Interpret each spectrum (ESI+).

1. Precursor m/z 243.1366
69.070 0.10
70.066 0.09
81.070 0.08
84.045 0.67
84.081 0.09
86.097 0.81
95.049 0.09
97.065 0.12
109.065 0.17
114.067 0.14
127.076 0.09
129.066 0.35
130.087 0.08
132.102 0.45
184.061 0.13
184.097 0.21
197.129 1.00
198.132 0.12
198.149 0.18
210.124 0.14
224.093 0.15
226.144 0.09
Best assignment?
Fragments with one fitting formula: 86.097 C5H12N+, 84.081 C5H10N+, 81.070 C6H9+, 70.066 C4H8N+, 69.070 C5H9+. Possible markers: 86.097 (leucine or isoleucine immonium). tR 39 s.

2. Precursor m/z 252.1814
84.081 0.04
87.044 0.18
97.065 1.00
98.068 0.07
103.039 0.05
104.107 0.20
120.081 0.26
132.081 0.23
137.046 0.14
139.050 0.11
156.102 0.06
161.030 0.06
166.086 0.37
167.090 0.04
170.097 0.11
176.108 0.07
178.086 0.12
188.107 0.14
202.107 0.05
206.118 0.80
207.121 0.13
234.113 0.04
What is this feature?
Ion formula probably C11H26NO5+. This scan alone may not settle the call. tR 37 s.

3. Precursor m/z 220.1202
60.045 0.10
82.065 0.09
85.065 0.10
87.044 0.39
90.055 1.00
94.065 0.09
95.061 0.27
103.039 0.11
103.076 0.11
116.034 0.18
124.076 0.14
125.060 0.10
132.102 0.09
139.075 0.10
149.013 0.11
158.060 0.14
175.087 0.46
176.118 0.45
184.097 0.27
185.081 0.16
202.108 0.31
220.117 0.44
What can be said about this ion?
Fragments with one fitting formula: 95.061 C5H7N2+, 82.065 C5H8N+, 60.045 C2H6NO+. tR 40 s.

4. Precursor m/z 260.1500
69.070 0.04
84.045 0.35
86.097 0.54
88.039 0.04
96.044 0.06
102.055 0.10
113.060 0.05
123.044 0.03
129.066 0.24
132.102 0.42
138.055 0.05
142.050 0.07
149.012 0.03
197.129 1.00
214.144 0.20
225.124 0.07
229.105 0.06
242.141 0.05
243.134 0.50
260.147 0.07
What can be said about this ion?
C12H22NO5+; most likely C12H21NO5 as [M+H]+. No structure assigned. tR 36 s.

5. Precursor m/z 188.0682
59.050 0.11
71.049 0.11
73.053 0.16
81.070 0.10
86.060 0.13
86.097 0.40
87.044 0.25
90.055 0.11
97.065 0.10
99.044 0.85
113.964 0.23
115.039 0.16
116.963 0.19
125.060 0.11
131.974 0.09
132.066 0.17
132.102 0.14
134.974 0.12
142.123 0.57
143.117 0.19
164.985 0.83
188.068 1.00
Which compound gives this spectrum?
Ion formula probably C9H11NNaO2+. This ion alone may not settle the call. tR 34 s.

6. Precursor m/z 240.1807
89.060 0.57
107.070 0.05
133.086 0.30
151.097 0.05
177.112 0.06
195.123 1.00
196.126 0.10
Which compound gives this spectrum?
Likely 3,6,9,12-Tetraoxatetradecan-1-ol, CCOCCOCCOCCOCCO (C10H22O5, [M+NH4]+). Likely class: Organooxygen compounds. Confidence 0.73. tR 37 s.
Candidates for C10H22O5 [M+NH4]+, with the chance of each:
0.73 3,6,9,12-Tetraoxatetradecan-1-ol, CCOCCOCCOCCOCCO
0.27 not listed
Peaks:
195.123 C8H19O5+ loss of C2H7N
177.112 C8H17O4+ loss of C2H9NO
151.097 C6H15O4+ from *OCCOCCOCCO
107.070 C4H11O3+ from *OCCOCCO
89.060 C4H9O2+ loss of C6H17NO3

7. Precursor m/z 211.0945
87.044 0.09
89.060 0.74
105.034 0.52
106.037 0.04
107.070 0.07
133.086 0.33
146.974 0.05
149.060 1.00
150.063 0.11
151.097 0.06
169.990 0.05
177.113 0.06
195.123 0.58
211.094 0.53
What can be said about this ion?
The ion is C9H16NaO4+. This ion alone may not settle the call. tR 40 s.

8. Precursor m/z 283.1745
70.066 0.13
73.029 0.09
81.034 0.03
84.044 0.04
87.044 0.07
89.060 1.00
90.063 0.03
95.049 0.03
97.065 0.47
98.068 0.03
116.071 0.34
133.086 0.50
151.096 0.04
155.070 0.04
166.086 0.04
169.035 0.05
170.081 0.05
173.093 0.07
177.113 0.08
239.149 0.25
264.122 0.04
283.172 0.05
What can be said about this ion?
Fragments with one fitting formula: 116.071 C5H10NO2+, 89.060 C4H9O2+, 87.044 C4H7O2+, 73.029 C3H5O2+, 70.066 C4H8N+. Possible markers: 89.060 (polyethylene glycol unit). tR 38 s.

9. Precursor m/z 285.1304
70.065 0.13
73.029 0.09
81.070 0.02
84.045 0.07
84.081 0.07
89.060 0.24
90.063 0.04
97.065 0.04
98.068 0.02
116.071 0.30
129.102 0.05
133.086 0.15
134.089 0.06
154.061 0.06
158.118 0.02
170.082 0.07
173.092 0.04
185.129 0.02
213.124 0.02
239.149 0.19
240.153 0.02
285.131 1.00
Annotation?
Fragments with one fitting formula: 116.071 C5H10NO2+, 89.060 C4H9O2+, 84.081 C5H10N+, 84.045 C4H6NO+, 81.070 C6H9+, 73.029 C3H5O2+, 70.065 C4H8N+. Possible markers: 89.060 (polyethylene glycol unit), 84.081 (lysine or pipecolate immonium), 84.045 (glutamate or glutamine fragment). tR 37 s.

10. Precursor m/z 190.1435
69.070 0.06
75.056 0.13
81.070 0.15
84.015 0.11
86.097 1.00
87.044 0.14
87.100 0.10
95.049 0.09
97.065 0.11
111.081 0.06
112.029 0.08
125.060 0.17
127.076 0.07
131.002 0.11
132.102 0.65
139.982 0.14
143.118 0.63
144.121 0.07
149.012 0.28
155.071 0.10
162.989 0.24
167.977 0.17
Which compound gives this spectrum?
Ion formula probably C9H20NO3+. Much of the strong signal is not assigned to this ion. tR 39 s.

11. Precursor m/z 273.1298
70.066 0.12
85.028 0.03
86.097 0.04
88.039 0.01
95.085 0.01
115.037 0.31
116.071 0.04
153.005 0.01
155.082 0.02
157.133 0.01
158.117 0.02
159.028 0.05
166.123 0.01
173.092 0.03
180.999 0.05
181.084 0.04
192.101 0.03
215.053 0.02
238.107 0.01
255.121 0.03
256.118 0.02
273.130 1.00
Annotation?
Fragments with one fitting formula: 70.066 C4H8N+. Possible markers: 70.066 (proline immonium). tR 36 s.

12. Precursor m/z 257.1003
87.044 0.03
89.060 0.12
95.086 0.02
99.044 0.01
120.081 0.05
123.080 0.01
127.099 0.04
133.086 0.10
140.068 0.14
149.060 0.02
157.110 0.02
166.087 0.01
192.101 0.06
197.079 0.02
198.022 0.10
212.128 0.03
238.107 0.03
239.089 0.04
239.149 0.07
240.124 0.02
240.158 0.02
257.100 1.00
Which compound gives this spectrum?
Mass differences fit H2O to 239.089, C2H4O2 to 197.079. Fragments with one fitting formula: 120.081 C8H10N+, 95.086 C7H11+, 89.060 C4H9O2+, 87.044 C4H7O2+. Possible markers: 120.081 (phenylalanine immonium), 89.060 (polyethylene glycol unit). tR 36 s.

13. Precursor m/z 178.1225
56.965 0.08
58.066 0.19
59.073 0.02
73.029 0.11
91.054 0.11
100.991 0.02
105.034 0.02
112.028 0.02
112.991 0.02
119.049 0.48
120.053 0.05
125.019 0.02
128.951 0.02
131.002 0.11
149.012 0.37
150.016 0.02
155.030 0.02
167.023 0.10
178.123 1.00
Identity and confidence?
Tentatively trimethyl(phenacyl)azanium, C[N+](C)(C)CC(=O)c1ccccc1 or a related isomer (C11H16NO, [M]+). Confidence 0.51. tR 33 s.
Candidates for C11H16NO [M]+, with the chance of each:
0.49 trimethyl(phenacyl)azanium, C[N+](C)(C)CC(=O)c1ccccc1
0.51 not listed
Peaks:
178.123 precursor
119.049 C8H7O+ loss of C3H9N
105.034 C7H5O+ loss of C4H11N
91.054 C7H7+ loss of C4H9NO
58.066 C3H8N+ loss of C8H8O

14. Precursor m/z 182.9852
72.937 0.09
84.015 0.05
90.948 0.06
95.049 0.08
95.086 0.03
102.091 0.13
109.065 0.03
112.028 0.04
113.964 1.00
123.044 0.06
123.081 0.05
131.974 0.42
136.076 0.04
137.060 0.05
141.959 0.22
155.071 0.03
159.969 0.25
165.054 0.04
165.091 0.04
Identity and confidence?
Reads as iron adduct ion (FeC5H7N2O2+). This scan alone may not settle the call. Confidence 0.92. tR 40 s.

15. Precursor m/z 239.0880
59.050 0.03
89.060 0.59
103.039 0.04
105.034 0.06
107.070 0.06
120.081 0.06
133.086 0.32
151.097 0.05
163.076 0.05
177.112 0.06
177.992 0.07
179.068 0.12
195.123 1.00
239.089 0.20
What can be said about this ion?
Ion formula probably C10H16NaO5+. This scan alone may not settle the call. Confidence 0.67. tR 39 s.
Peaks:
239.089 precursor
179.068 C8H12NaO3+ loss of C2H4O2
163.076 C10H11O2+ loss of H5NaO3
151.097 C6H15O4+ loss of C4HNaO
133.086 C6H13O3+ loss of C4H3NaO2
107.070 C4H11O3+ loss of C6H5NaO2
105.034 C7H5O+ loss of C3H11NaO4
89.060 C4H9O2+ loss of C6H7NaO3

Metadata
Sample origin: Homo sapiens
Mass spectrometer: Q Exactive
Study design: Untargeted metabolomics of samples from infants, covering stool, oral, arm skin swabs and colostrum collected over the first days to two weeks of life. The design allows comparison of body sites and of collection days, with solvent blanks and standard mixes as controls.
Sample: time: day 3; material: feces; method: C18 reverse phase, positive ESI, Q Exactive; extract: ethanol-water (9:1)
